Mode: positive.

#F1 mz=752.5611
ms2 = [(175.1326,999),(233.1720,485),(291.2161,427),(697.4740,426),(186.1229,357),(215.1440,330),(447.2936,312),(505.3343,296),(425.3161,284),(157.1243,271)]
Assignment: Tentative composition C43H79NO7P+. This scan alone may not settle the call. It comes off at 9.5 min.

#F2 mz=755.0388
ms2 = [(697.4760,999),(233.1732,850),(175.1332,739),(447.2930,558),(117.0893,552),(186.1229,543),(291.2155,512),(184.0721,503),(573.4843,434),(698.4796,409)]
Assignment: Unknown. It comes off at 9.5 min.

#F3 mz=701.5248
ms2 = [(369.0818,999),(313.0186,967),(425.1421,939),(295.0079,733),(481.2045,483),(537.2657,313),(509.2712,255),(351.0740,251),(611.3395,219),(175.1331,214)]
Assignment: No annotation. It comes off at 9.6 min.

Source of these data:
Species: Homo sapiens
Instrument: maXis
Study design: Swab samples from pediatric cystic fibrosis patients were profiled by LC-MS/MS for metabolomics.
Clinical group: pediatric cystic fibrosis
Method: maXis LC-MS/MS
Title: Pediatric CF samples
